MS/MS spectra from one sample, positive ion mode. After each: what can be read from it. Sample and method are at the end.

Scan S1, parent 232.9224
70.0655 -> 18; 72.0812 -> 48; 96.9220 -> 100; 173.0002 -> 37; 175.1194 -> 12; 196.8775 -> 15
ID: No annotation. Observed at 0.2 min.

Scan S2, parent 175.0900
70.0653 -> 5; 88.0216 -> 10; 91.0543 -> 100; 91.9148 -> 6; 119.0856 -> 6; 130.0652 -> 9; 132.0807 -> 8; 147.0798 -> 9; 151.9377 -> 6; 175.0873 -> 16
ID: Fragments with one fitting formula: 70.0653 C4H8N+. Observed at 1.8 min.

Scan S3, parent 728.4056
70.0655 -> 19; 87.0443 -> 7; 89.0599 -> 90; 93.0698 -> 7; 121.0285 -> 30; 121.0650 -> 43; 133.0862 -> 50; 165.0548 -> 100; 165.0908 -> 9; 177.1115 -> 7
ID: Likely formula C33H58O16 ([M+NH4]+, ion C33H62NO16+). Class: Benzene and substituted derivatives. Observed at 4.5 min.
Peak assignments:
  87.0443 C4H7O2+
  89.0599 C4H9O2+
  93.0698 C7H9+
  121.0285 C7H5O2+
  121.0650 C8H9O+
  133.0862 C6H13O3+
  165.0548 C9H9O3+
  165.0908 C10H13O2+
  177.1115 C8H17O4+

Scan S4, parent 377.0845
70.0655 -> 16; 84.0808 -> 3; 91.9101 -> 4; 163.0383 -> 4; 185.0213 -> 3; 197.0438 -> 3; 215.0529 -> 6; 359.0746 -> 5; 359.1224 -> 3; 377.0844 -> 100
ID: Losses from the precursor: H2O to 359.0746. Fragments with one fitting formula: 84.0808 C5H10N+, 70.0655 C4H8N+. Observed at 2.0 min.

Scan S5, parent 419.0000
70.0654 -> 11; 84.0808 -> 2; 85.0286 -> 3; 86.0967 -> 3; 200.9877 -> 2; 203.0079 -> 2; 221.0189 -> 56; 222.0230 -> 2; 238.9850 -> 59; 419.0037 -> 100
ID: Formula candidates: C15H17BrClN2O5+ (89% of fragment height); C10H13KN4O10P+ (89% of fragment height). Fragments with one fitting formula: 70.0654 C4H8N+. Observed at 2.4 min.

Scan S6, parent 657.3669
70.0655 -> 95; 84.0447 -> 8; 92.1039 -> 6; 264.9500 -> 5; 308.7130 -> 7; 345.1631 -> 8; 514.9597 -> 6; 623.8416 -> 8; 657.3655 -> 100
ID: Fragments with one fitting formula: 84.0447 C4H6NO+, 70.0655 C4H8N+. Observed at 3.1 min.

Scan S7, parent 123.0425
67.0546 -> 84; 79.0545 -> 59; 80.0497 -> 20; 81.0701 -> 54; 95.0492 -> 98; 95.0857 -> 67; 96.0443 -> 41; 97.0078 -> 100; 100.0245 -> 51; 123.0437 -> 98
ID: Fragments with one fitting formula: 95.0492 C6H7O+, 79.0545 C6H7+, 67.0546 C5H7+. Observed at 1.9 min.

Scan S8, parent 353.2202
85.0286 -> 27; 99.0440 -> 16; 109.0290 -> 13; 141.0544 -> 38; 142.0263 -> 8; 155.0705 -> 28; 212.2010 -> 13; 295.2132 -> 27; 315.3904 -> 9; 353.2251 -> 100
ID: Losses from the precursor: C2H8NO4P to 212.2010. Fragments with one fitting formula: 141.0544 C7H9O3+, 109.0290 C6H5O2+, 99.0440 C5H7O2+, 85.0286 C4H5O2+. Observed at 4.2 min.

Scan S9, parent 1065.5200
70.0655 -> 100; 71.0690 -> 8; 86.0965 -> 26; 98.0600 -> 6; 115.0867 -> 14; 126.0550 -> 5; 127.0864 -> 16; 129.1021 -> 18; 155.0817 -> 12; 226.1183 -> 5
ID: Fragments with one fitting formula: 155.0817 C7H11N2O2+, 129.1021 C6H13N2O+, 127.0864 C6H11N2O+, 126.0550 C6H8NO2+, 115.0867 C5H11N2O+, 98.0600 C5H8NO+, 86.0965 C5H12N+, 70.0655 C4H8N+. Observed at 3.0 min.

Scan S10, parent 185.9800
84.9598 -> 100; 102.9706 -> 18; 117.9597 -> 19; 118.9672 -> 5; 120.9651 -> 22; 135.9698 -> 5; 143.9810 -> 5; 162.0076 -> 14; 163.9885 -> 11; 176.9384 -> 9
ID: Reads as inorganic or metal-containing ion. Observed at 12.0 min.

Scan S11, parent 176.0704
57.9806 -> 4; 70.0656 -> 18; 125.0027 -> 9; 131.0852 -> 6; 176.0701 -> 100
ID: Ion formula probably C10H10NO2+. Observed at 1.3 min.

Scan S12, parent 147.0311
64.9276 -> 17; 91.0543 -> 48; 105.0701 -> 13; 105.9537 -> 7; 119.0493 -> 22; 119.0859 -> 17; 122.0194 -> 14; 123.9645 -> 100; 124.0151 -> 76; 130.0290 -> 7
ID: No annotation. Observed at 5.4 min.

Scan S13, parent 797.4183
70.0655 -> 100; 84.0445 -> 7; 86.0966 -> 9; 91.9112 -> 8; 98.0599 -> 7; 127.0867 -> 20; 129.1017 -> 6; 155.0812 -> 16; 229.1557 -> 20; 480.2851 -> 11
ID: Likely formula C39H56N8O10 ([M+H]+, ion C39H57N8O10+). Class: Polypeptides. Observed at 3.1 min.
Peak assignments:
  70.0655 C4H8N+
  84.0445 C4H6NO+
  86.0966 C5H12N+
  98.0599 C5H8NO+
  127.0867 C6H11N2O+
  129.1017 C6H13N2O+
  155.0812 C7H11N2O2+
  229.1557 C11H21N2O3+
  480.2851 C28H38N3O4+

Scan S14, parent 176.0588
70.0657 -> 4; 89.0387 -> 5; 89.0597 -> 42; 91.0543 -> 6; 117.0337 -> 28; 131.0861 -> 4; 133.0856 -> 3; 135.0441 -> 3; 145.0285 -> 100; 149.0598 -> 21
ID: Unknown. Observed at 1.9 min.

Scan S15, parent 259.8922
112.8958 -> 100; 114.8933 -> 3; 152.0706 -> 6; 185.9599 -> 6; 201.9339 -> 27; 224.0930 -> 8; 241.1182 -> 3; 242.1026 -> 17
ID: Reads as inorganic or metal-containing ion. Observed at 0.2 min.

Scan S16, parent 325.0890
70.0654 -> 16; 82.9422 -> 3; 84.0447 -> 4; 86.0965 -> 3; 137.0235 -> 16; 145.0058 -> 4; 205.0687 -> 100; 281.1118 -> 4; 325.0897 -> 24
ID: Fragments with one fitting formula: 70.0654 C4H8N+. Observed at 2.3 min.

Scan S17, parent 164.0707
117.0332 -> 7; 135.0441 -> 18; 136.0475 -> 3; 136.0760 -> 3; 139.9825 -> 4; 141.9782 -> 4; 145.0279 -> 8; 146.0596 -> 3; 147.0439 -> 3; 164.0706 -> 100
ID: Likely formula C9H9NO2 ([M+H]+, ion C9H10NO2+). This scan alone may not settle the call. Observed at 2.2 min.
Peak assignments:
  117.0332 C8H5O+ (loss of CH5NO)
  135.0441 C8H7O2+ (loss of CH3N)
  136.0760 C8H10NO+ (loss of CO)
  146.0596 C9H8NO+ (loss of H2O)
  147.0439 C9H7O2+ (loss of NH3)
  164.0706 C9H10NO2+ (precursor)

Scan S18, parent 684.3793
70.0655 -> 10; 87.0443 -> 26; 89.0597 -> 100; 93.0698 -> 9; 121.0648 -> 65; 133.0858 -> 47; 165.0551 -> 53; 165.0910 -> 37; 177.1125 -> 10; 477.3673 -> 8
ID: Fragments with one fitting formula: 133.0858 C6H13O3+, 121.0648 C8H9O+, 93.0698 C7H9+, 89.0597 C4H9O2+, 87.0443 C4H7O2+, 70.0655 C4H8N+. Observed at 4.5 min.

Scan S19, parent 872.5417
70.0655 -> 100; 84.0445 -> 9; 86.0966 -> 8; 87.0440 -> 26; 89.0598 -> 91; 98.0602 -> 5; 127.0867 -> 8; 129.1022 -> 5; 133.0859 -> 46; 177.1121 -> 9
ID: Ion formula probably C38H82NO20+. Observed at 3.4 min.
Peak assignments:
  87.0440 C4H7O2+
  89.0598 C4H9O2+
  133.0859 C6H13O3+
  177.1121 C8H17O4+

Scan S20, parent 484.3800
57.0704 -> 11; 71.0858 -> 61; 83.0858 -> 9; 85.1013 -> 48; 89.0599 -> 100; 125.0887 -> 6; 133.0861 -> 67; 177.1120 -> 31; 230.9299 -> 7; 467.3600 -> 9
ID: Fragments with one fitting formula: 133.0861 C6H13O3+, 89.0599 C4H9O2+, 85.1013 C6H13+, 83.0858 C6H11+, 71.0858 C5H11+, 57.0704 C4H9+. Observed at 5.9 min.

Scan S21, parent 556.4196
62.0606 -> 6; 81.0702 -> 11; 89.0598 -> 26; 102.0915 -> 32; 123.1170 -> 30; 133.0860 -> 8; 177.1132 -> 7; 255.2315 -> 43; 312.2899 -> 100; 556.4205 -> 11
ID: Likely formula C31H57NO7 ([M+H]+, ion C31H58NO7+). Observed at 6.7 min.
Chance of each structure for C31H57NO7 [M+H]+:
  CCCCCCCCCCCCCC(=O)OCCN1C(C)(C)CC(OC(=O)CCC(=O)OCCO)CC1(C)C (in silico): 0.18
  other: 0.82
Peak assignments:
  62.0606 C2H8NO+
  81.0702 C6H9+
  102.0915 C5H12NO+
  123.1170 C9H15+
  255.2315 C16H31O2+
  312.2899 C19H38NO2+
  556.4205 C31H58NO7+ (precursor)

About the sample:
Species: Homo sapiens
Mass spectrometer: Q Exactive
Extract: 80% methanol
Material: saliva
Time: waking
Study: SEED - Saliva Dataset
